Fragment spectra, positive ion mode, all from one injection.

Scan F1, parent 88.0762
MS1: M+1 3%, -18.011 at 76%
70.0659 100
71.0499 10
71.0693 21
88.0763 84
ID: Likely formula C4H9NO ([M+H]+, ion C4H10NO+). Estimated probability 0.84. RT = 854 s Collision energy 35.
Structure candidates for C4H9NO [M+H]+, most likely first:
  3-aminobut-3-en-2-ol, C=C(N)C(C)O (0.08)
  2-(methylideneamino)propan-1-ol, C=NC(C)CO (0.03)
  none of these (0.89)
Annotated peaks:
  88.0763 C4H10NO+ (precursor)
  71.0499 C4H7O+ loss of NH3
  70.0659 C4H8N+ loss of H2O

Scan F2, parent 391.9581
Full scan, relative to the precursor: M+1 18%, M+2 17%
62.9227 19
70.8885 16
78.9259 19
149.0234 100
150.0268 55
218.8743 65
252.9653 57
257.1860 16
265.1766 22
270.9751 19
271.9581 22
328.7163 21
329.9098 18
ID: Reads as inorganic or metal-containing ion. Estimated probability 0.65. RT = 912 s Collision energy 35.

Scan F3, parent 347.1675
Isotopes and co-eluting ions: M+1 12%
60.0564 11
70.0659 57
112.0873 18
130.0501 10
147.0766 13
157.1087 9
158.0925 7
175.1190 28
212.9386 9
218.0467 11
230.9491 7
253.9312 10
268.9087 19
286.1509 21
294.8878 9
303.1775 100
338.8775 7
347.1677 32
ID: Likely formula C12H22N6O6 ([M+H]+, ion C12H23N6O6+). Estimated probability 0.98. RT = 800 s Collision energy 35.
Annotated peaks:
  347.1677 C12H23N6O6+ (precursor)
  286.1509 C11H20N5O4+ loss of CH3NO2
  175.1190 C6H15N4O2+ loss of C6H8N2O4
  158.0925 C6H12N3O2+ loss of C6H11N3O4
  157.1087 C6H13N4O+ loss of C6H10N2O5
  147.0766 C5H11N2O3+
  130.0501 C5H8NO3+
  112.0873 C5H10N3+
  70.0659 C4H8N+

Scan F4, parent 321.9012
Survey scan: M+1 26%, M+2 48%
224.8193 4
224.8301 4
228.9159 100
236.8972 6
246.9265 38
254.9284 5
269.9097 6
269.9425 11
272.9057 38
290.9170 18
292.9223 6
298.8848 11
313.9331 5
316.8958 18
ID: Reads as inorganic or metal-containing ion. Estimated probability 0.80. RT = 986 s Collision energy 35.

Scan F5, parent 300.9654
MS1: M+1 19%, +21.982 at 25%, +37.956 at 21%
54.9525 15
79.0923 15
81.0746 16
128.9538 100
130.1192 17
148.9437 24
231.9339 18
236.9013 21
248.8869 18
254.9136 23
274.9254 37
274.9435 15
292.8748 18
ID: Reads as inorganic or metal-containing ion. Estimated probability 0.65. RT = 978 s Collision energy 35.

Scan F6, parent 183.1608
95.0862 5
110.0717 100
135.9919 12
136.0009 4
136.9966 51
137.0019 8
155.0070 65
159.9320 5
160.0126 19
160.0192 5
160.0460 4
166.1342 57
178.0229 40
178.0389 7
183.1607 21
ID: Composition C9H19N4+; not identified further. Some main peaks are unassigned, so the spectrum may be mixed. RT = 696 s Collision energy 35.

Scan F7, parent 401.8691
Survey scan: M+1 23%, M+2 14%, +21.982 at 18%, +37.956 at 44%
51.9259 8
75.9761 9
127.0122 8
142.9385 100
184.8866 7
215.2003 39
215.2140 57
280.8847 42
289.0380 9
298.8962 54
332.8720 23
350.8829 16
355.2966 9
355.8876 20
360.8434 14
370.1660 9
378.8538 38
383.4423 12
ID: Reads as inorganic or metal-containing ion. Estimated probability 0.65. RT = 915 s Collision energy 35.

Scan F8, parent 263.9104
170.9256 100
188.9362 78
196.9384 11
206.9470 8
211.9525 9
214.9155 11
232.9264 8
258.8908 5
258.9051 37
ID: Reads as inorganic or metal-containing ion. Estimated probability 0.80. RT = 813 s Collision energy 35.

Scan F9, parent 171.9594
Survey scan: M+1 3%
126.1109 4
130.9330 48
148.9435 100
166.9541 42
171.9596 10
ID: Reads as inorganic or metal-containing ion. Estimated probability 0.80. RT = 714 s Collision energy 35.

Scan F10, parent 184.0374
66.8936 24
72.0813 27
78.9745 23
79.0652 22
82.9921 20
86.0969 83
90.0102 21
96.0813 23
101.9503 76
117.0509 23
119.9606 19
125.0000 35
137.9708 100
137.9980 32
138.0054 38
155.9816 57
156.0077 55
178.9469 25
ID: Neutral losses: C2H4 to 156.0077. By mass alone: 72.0813 C4H10N+. No confident formula. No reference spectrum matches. The spectrum may be mixed. RT = 1001 s Collision energy 35.

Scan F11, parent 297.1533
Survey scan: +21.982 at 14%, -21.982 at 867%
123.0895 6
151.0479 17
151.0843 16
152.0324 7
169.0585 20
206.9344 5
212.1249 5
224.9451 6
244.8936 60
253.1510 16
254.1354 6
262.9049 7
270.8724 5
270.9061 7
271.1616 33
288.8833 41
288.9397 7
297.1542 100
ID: Composition C11H22N4NaO4+; not identified further. Another ion of the same compound would help confirm this. RT = 804 s Collision energy 35.

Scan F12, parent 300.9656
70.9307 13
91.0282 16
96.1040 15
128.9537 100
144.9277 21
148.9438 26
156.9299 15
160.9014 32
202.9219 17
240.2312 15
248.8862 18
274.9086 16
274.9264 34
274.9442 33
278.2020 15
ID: Reads as inorganic or metal-containing ion. Estimated probability 0.65. RT = 1041 s Collision energy 35.

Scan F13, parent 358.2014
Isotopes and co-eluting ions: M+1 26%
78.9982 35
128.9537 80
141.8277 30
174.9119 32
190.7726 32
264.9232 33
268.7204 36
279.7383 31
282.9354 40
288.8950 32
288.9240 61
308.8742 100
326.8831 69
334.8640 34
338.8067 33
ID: Tentative composition C21H28NO4+. Some main peaks are unassigned, so the spectrum may be mixed. RT = 1003 s Collision energy 35.

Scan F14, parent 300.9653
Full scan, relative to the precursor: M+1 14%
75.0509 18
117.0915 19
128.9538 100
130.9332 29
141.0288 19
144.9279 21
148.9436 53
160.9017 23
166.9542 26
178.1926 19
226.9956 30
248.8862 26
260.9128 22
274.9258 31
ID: Reads as inorganic or metal-containing ion. Estimated probability 0.65. RT = 832 s Collision energy 35.

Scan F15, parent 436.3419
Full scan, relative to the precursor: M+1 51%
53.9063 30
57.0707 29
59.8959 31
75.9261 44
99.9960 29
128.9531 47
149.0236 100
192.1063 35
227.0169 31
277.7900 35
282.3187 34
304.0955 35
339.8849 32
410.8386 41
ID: Tentatively Diisononyl phthalate, CC(C)CCCCCCOC(=O)c1ccccc1C(=O)OCCCCCCC(C)C or a related isomer (C26H42O4, [M+NH4]+). Some main peaks are unassigned, so the spectrum may be mixed. RT = 1063 s Collision energy 35.

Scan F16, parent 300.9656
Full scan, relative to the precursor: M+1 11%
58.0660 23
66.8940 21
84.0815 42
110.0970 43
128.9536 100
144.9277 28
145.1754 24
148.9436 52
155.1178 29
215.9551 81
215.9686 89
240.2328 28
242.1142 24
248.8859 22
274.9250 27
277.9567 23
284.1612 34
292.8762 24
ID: Reads as inorganic or metal-containing ion. Estimated probability 0.65. RT = 807 s Collision energy 35.

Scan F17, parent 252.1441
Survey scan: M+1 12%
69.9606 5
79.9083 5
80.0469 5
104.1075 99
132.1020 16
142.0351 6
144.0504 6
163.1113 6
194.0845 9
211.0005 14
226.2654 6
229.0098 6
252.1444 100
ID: Likely formula C10H22NO6 ([M]+, ion C10H22NO6+). A better scan would help confirm this. Estimated probability 0.74. RT = 730 s Collision energy 35.
Structure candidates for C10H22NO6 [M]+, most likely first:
  C[N+](C)(C)CCOC(=O)C(O)C(O)C(O)CO (in silico) (0.14)
  none of these (0.86)
Annotated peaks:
  252.1444 C10H22NO6+ (precursor)
  142.0351 C2H8NO6+ loss of C8H14
  132.1020 C6H14NO2+ loss of C4H8O4
  104.1075 C5H14NO+ loss of C5H8O5

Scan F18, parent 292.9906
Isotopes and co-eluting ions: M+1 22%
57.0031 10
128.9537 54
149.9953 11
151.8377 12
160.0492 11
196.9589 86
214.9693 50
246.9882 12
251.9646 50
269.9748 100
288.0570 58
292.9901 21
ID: Reads as inorganic or metal-containing ion. Estimated probability 0.65. RT = 777 s Collision energy 35.

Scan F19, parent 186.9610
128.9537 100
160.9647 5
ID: Reads as inorganic or metal-containing ion. Estimated probability 0.80. The spectrum may be mixed. RT = 1089 s Collision energy 35.

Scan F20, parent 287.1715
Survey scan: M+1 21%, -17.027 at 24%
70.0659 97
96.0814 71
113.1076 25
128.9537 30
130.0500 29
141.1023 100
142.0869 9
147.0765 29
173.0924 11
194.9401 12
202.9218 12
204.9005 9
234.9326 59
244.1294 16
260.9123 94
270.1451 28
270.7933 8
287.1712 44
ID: Tentative composition C12H23N4O4+. Estimated probability 0.86. RT = 810 s Collision energy 35.
Annotated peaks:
  287.1712 C12H23N4O4+ (precursor)
  270.1451 C12H20N3O4+ loss of NH3
  244.1294 C10H18N3O4+ loss of C2H5N
  173.0924 C7H13N2O3+ loss of C5H10N2O
  147.0765 C5H11N2O3+ loss of C7H12N2O
  142.0869 C7H12NO2+ loss of C5H11N3O2
  141.1023 C7H13N2O+ loss of C5H10N2O3
  130.0500 C5H8NO3+ loss of C7H15N3O
  113.1076 C6H13N2+ loss of C6H10N2O4
  96.0814 C6H10N+ loss of C6H13N3O4
  70.0659 C4H8N+

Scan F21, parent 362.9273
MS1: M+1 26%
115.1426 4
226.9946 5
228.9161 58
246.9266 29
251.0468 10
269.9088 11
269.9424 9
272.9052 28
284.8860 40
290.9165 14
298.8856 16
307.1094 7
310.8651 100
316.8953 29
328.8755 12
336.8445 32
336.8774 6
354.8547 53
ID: Reads as inorganic or metal-containing ion. Estimated probability 0.80. RT = 862 s Collision energy 35.

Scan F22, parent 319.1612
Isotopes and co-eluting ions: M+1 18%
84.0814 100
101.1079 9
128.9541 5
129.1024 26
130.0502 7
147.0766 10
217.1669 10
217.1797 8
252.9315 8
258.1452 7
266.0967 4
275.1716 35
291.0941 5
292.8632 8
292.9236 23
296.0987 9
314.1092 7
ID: Tentative composition C12H23N4O6+. Estimated probability 0.51. RT = 795 s Collision energy 35.
Annotated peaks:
  275.1716 C11H23N4O4+ loss of CO2
  258.1452 C11H20N3O4+ loss of CH3NO2
  217.1669 C9H21N4O2+ loss of C3H2O4
  147.0766 C5H11N2O3+ loss of C7H12N2O3
  130.0502 C5H8NO3+ loss of C7H15N3O3
  129.1024 C6H13N2O+ loss of C6H10N2O5
  101.1079 C5H13N2+
  84.0814 C5H10N+

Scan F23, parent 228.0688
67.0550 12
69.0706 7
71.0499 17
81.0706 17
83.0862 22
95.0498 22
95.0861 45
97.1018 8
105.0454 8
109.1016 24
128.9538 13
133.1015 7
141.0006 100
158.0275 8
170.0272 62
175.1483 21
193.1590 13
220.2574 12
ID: Likely formula C10H13NO3S ([M+H]+, ion C10H14NO3S+). Likely class: Benzene and substituted derivatives. Estimated probability 0.88. The spectrum may be mixed. RT = 1059 s Collision energy 35.
Structure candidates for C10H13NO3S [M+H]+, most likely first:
  N-(3-oxobutyl)benzenesulfonamide, CC(=O)CCNS(=O)(=O)c1ccccc1 (0.15)
  none of these (0.85)
Annotated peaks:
  170.0272 C7H8NO2S+ loss of C3H6O
  158.0275 C6H8NO2S+ loss of C4H6O
  141.0006 C6H5O2S+ loss of C4H9NO
  133.1015 C10H13+ loss of HNO3S
  109.1016 C8H13+ loss of C2HNO3S
  97.1018 C7H13+ loss of C3HNO3S
  95.0861 C7H11+ loss of C3H3NO3S
  95.0498 C6H7O+ loss of C4H7NO2S
  83.0862 C6H11+ loss of C4H3NO3S
  81.0706 C6H9+ loss of C4H5NO3S
  71.0499 C4H7O+ loss of C6H7NO2S
  69.0706 C5H9+ loss of C5H5NO3S
  67.0550 C5H7+ loss of C5H7NO3S

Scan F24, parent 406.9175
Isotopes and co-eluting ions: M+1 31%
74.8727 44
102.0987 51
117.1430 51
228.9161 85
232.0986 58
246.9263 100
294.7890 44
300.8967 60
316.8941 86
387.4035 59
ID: Reads as inorganic or metal-containing ion. Estimated probability 0.65. RT = 1101 s Collision energy 35.

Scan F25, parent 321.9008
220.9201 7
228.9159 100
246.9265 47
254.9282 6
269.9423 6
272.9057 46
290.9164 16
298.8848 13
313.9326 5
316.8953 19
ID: Reads as inorganic or metal-containing ion. Estimated probability 0.80. RT = 823 s Collision energy 35.

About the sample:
MS platform: Q Exactive
Sample metadata: treatment: 13C7,15N-labelled homarine; material: marine particulate matter on filter; method: HILIC positive mode DDA; dose: 90 nM; time: 12 hours; latitude and longitude as deposited: 48.15 N, 123.01 W; setting: Puget Sound seawater, 8 m depth, summer
Data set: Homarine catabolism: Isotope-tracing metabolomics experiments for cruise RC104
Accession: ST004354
